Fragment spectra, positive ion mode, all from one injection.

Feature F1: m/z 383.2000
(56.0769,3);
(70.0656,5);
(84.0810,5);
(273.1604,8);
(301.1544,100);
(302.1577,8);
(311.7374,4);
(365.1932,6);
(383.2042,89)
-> Candidate ion formulas, none certain: C19H31N2O4S+, score 0.43. It comes off at 3.8 min.

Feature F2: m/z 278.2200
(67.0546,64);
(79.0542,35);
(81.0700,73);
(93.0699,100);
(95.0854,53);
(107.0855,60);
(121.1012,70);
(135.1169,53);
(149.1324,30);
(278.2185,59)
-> By mass alone: 95.0854 C7H11+, 81.0700 C6H9+, 67.0546 C5H7+. It comes off at 3.7 min.

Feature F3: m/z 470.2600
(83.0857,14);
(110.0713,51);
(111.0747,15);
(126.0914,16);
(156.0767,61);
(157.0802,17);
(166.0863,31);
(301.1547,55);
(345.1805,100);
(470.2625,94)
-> By mass alone: 156.0767 C6H10N3O2+, 126.0914 C7H12NO+, 110.0713 C5H8N3+, 83.0857 C6H11+. Possible markers: 110.0713 (histidine immonium). It comes off at 3.7 min.

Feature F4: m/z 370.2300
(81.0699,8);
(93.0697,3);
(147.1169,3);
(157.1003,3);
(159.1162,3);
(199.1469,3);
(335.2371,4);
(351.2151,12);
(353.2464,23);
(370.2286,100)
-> By mass alone: 159.1162 C12H15+, 147.1169 C11H15+, 93.0697 C7H9+, 81.0699 C6H9+. It comes off at 3.6 min.

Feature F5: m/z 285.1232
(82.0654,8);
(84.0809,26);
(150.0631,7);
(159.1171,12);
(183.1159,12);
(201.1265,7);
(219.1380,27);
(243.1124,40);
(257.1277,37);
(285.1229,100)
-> Best ion formula, uncertain: C16H17N2O3+. Confidence 0.66. It comes off at 3.6 min.
Peak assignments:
m/z 82.0654 C5H8N+
m/z 84.0809 C5H10N+
m/z 159.1171 C12H15+
m/z 183.1159 C14H15+
m/z 201.1265 C14H17O+ (loss of C2N2O2)
m/z 243.1124 C14H15N2O2+ (loss of C2H2O)
m/z 257.1277 C15H17N2O2+ (loss of CO)
m/z 285.1229 precursor

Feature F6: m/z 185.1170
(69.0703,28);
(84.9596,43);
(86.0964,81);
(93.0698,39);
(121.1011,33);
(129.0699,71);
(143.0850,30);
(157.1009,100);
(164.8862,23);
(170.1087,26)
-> Losses from the precursor: CH2O2 + H2O to 121.1011. By mass alone: 121.1011 C9H13+, 93.0698 C7H9+, 69.0703 C5H9+. It comes off at 3.7 min.

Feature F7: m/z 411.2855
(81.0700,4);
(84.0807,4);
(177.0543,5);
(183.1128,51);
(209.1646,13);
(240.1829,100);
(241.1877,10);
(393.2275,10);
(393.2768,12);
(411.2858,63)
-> Best ion formula, uncertain: C22H39N2O5+. This scan alone may not settle the call. Confidence 0.70. It comes off at 3.6 min.
Peak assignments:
m/z 81.0700 C6H9+
m/z 177.0543 C10H9O3+
m/z 183.1128 C9H15N2O2+
m/z 209.1646 C12H21N2O+
m/z 411.2858 precursor

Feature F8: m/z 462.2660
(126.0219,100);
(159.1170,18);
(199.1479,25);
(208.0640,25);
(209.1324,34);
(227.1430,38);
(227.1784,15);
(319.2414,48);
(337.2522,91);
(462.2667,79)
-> Best ion formula, uncertain: C26H40NO4S+. Confidence 0.64. It comes off at 3.6 min.
Peak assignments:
m/z 126.0219 C2H8NO3S+
m/z 159.1170 C12H15+
m/z 199.1479 C15H19+
m/z 208.0640 C7H14NO4S+
m/z 209.1324 C16H17+
m/z 227.1430 C16H19O+
m/z 227.1784 C17H23+
m/z 319.2414 C24H31+
m/z 337.2522 C24H33O+
m/z 462.2667 precursor

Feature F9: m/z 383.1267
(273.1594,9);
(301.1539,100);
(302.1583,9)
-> Candidate ion formulas, none certain: C17H23N2O6S+, score 0.35. It comes off at 3.7 min.

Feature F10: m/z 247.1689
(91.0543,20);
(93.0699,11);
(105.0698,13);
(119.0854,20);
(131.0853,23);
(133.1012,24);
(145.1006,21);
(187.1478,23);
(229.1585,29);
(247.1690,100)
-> Losses from the precursor: H2O to 229.1585, C2H4O2 to 187.1478. By mass alone: 145.1006 C11H13+, 133.1012 C10H13+, 131.0853 C10H11+, 119.0854 C9H11+, 105.0698 C8H9+, 93.0699 C7H9+, 91.0543 C7H7+. Possible markers: 91.0543 (benzyl or tropylium). It comes off at 3.8 min.

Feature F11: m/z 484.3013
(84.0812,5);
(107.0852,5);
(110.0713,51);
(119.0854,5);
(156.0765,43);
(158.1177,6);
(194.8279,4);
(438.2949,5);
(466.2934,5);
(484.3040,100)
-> Ion C24H42N3O7+, likely [M+H]+ of C24H41N3O7; structure open. Likely class: Carboxylic acids and derivatives. Confidence 0.78. It comes off at 3.7 min.
Peak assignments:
m/z 84.0812 C5H10N+
m/z 107.0852 C8H11+
m/z 110.0713 C5H8N3+
m/z 119.0854 C9H11+
m/z 156.0765 C6H10N3O2+
m/z 158.1177 C8H16NO2+
m/z 438.2949 C23H40N3O5+ (loss of CH2O2)
m/z 484.3040 precursor
Structure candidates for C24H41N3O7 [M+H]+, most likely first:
CC(CCCCCCCCCC(=O)NC(Cc1cnc[nH]1)C(=O)O)OC1OC(C)C(O)CC1O (in silico), p=11%
none of these, p=89%

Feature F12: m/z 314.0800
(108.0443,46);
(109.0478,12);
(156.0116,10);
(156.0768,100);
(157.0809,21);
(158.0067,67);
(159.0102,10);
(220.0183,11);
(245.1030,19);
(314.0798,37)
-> By mass alone: 156.0768 C6H10N3O2+, 108.0443 C6H6NO+. It comes off at 3.7 min.

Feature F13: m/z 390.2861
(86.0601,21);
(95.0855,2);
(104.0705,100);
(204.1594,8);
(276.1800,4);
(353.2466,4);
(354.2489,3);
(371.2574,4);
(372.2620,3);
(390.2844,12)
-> By mass alone: 104.0705 C4H10NO2+, 86.0601 C4H8NO+. Candidate ion formulas, none certain: C20H40NO6+, score 0.22. It comes off at 3.7 min.

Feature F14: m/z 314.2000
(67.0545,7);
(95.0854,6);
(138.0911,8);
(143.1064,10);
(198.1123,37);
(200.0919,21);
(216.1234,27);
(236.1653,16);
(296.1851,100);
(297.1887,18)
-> By mass alone: 138.0911 C8H12NO+, 95.0854 C7H11+, 67.0545 C5H7+. It comes off at 3.7 min.

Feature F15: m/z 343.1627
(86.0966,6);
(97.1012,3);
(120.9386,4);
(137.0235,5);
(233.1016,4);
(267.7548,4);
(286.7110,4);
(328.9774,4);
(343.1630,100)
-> Best ion formula, uncertain: C17H24N2NaO4+. This scan alone may not settle the call. Confidence 0.69. It comes off at 3.7 min.
Peak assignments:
m/z 86.0966 C5H12N+
m/z 97.1012 C7H13+
m/z 137.0235 C7H5O3+
m/z 233.1016 C11H16NNaO3+•
m/z 343.1630 precursor

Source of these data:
Sample origin: Mus musculus
Acquired on: Q Exactive
Sample metadata: sleep: ad libitum; latitude and longitude as deposited: 42.06 N, 87.67 W; time: necropsy; strain: C57BL/6N; material: stool; method: C18 reverse phase, positive mode, Q Exactive; extract: methanol-water (1:1); treatment: MV
Dataset: ONR Primary - Stool
Tags: sleep, GNPS, ONR, Stool, Metabolomics
Repository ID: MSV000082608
